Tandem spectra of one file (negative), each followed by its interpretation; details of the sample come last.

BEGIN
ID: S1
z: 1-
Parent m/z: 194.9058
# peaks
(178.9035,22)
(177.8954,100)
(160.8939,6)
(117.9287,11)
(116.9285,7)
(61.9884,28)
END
Reads as inorganic or metal-containing ion. Confidence 0.80. It comes off at 182 s. Collision energy 40.

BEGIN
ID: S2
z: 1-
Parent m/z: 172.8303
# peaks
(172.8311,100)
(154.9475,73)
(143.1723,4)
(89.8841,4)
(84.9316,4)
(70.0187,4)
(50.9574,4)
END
Reads as inorganic or metal-containing ion. Confidence 0.65. It comes off at 182 s. Collision energy 40.

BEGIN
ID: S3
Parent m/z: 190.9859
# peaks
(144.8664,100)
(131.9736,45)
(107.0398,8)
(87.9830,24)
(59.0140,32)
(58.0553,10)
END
Reads as inorganic or metal-containing ion. Confidence 0.80. It comes off at 183 s. Collision energy 40.

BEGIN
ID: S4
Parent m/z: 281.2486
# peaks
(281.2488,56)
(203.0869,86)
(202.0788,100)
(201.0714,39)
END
Composition C18H33O2-; not identified further. Much of the strong signal is not assigned to this ion. It comes off at 183 s. Collision energy 40.

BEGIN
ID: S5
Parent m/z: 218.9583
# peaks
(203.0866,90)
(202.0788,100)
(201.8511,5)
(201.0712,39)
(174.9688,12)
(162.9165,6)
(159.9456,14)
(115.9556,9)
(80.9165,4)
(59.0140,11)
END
Losses from the precursor: CO2 to 174.9688. No confident formula. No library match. It comes off at 185 s. Collision energy 40.

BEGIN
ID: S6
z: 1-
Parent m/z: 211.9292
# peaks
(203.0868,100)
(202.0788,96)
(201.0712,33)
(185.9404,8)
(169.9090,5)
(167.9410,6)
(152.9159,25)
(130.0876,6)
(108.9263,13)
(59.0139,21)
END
No confident formula. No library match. It comes off at 185 s. Collision energy 40.

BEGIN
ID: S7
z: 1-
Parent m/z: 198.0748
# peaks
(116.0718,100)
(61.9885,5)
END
Ion C7H13NNaO4-, likely [M-H+HCOONa]- of C6H13NO2; structure open. Another ion of the same compound would help confirm this. Confidence 0.77. It comes off at 185 s. Collision energy 40.

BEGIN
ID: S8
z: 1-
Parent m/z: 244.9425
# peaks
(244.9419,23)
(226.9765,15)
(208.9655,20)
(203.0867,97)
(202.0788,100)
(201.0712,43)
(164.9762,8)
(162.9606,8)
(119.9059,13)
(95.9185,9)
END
Losses from the precursor: HCl to 208.9655. No confident formula. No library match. It comes off at 186 s. Collision energy 40.

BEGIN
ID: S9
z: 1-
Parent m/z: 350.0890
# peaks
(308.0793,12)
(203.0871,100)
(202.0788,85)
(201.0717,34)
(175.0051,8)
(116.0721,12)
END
Losses from the precursor: C2H2O to 308.0793. No confident formula. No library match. It comes off at 186 s. Collision energy 40.

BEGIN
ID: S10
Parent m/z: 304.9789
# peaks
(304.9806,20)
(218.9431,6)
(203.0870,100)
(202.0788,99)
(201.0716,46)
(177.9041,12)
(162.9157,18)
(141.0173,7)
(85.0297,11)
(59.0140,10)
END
No confident formula. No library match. It comes off at 187 s. Collision energy 40.

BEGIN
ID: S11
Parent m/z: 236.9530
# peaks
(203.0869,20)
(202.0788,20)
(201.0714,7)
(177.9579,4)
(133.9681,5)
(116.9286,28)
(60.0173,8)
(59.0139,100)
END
Candidate ion formulas, none certain: C6H5O6S2- (score 0.57, explains 40%). The first would be C6H6O6S2 as [M-H]-. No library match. The spectrum may be mixed. It comes off at 187 s. Collision energy 40.

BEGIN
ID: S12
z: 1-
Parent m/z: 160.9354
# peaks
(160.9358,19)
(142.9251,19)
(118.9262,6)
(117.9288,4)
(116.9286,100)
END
Reads as inorganic or metal-containing ion. Confidence 0.80. It comes off at 187 s. Collision energy 40.

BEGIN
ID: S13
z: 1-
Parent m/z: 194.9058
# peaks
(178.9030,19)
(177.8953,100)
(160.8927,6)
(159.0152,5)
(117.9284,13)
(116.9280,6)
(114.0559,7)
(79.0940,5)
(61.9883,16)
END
Reads as inorganic or metal-containing ion. Confidence 0.80. It comes off at 187 s. Collision energy 40.

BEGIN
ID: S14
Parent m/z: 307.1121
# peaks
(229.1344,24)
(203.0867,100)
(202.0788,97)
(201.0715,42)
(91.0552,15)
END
Candidate ion formulas, none certain: C23H15O- (score 0.12, explains 71%). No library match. It comes off at 187 s. Collision energy 40.

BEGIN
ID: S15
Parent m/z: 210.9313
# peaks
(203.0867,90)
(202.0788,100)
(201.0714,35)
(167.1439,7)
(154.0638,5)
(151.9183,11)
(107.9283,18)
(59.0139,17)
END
No confident formula. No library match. It comes off at 188 s. Collision energy 40.

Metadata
Instrument: Thermo Orbitrap Exploris 120
Preparation in this study: Cells extracted with cold 80% methanol, sonicated, dried under nitrogen and reconstituted. HILIC ( Atlantis Premier BEH Z-HILIC) on Orbitrap Exploris 120, negative ESI, m/z 70-1050, MS2 HCD.
Run type: pooled QC
Sample metadata: material: Colon; chromatography: HILIC; Atlantis Premier BEH Z-HILIC Column (2.1 × 100 mm, 1.7 μm)
Data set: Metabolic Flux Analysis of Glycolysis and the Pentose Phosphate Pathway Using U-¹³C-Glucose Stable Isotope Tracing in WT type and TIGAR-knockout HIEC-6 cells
